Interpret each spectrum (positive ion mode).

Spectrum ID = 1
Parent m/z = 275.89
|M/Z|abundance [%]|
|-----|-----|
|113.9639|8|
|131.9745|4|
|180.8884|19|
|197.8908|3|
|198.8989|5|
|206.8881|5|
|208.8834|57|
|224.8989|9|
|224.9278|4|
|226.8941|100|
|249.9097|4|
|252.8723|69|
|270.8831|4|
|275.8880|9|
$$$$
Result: Likely inorganic or metal-containing ion. Retention 1.2 min.

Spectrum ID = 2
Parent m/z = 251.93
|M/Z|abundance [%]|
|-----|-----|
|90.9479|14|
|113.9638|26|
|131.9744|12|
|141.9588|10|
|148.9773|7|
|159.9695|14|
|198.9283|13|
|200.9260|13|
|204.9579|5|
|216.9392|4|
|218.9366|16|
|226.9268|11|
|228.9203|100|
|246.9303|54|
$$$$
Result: Likely inorganic or metal-containing ion. Retention 1.2 min.

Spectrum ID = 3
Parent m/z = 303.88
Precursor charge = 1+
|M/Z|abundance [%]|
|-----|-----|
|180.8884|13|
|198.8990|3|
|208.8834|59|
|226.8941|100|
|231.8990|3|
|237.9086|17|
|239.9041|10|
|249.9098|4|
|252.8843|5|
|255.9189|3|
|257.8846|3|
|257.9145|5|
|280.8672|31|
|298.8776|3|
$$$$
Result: Likely inorganic or metal-containing ion. Retention 1.2 min.

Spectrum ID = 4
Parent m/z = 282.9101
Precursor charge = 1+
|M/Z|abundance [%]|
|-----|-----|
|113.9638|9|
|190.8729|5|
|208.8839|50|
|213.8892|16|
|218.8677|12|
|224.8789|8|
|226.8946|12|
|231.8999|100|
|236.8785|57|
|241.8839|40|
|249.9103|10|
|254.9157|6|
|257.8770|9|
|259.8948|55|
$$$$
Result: Likely inorganic or metal-containing ion. Retention 1.2 min.

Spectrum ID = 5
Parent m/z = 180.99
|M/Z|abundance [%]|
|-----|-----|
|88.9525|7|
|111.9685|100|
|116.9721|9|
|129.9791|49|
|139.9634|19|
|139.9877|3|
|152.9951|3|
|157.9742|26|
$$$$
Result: Likely inorganic or metal-containing ion. Retention 1.4 min.

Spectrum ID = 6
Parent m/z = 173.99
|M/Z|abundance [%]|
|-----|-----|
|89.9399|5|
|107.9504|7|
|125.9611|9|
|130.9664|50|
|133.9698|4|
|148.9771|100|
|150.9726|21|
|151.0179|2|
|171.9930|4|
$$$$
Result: Likely inorganic or metal-containing ion. Retention 1.3 min.

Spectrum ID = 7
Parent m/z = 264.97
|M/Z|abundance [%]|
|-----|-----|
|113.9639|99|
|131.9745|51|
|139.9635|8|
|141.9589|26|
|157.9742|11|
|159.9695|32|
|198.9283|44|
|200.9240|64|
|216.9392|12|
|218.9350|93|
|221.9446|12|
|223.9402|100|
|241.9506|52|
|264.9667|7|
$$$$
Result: Likely inorganic or metal-containing ion. Retention 1.2 min.

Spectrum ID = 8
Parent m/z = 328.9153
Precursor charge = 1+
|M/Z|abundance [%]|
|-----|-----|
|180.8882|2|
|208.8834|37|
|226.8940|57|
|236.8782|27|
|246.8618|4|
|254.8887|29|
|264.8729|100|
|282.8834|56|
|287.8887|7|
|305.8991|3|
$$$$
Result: Likely inorganic or metal-containing ion. Retention 1.1 min.

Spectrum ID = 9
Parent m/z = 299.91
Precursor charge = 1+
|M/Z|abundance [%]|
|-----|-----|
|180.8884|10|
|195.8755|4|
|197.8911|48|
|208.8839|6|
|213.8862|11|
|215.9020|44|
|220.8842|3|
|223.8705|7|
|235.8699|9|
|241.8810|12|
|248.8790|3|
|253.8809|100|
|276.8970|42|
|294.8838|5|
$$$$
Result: Likely inorganic or metal-containing ion. Retention 1.2 min.

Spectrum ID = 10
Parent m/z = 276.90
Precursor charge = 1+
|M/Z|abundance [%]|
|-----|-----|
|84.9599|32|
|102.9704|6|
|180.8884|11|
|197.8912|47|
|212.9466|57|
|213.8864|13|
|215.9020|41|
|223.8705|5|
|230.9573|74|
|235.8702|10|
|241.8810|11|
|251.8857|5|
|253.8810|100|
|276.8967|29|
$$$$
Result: Likely inorganic or metal-containing ion. Retention 1.2 min.

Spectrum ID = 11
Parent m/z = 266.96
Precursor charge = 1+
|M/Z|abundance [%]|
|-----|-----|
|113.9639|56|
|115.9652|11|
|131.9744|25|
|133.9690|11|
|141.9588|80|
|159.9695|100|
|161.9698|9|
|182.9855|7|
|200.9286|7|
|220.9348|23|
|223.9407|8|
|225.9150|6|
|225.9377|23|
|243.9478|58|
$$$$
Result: Likely inorganic or metal-containing ion. Retention 1.2 min.

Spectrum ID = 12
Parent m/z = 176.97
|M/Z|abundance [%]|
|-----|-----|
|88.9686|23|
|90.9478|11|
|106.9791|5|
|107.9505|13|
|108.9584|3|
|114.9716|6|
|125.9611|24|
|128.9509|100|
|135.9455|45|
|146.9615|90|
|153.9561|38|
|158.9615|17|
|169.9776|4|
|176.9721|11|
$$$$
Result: Likely inorganic or metal-containing ion. Retention 1.4 min.

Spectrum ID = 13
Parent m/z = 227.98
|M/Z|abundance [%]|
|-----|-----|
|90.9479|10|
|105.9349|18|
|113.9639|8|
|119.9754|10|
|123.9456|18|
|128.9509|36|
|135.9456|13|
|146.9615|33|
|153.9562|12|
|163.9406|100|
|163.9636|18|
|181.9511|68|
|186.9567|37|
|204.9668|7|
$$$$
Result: Likely inorganic or metal-containing ion. Retention 1.4 min.

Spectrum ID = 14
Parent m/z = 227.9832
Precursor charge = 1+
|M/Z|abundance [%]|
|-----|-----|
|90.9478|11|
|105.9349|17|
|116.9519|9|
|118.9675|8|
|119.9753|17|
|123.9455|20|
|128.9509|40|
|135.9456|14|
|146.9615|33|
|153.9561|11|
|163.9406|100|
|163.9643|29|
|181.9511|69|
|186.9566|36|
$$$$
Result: Likely inorganic or metal-containing ion. Retention 1.3 min.

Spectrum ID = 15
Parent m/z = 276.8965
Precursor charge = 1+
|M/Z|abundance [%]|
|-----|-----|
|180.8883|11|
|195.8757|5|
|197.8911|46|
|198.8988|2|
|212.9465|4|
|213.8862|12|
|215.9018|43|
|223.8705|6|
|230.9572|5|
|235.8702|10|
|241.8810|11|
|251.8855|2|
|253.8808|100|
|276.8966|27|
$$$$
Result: Likely inorganic or metal-containing ion. Retention 1.5 min.

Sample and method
Acquired on: Q-Exactive
This injection: run type: blank
Data set: Pseudonitzschia Metabolomes
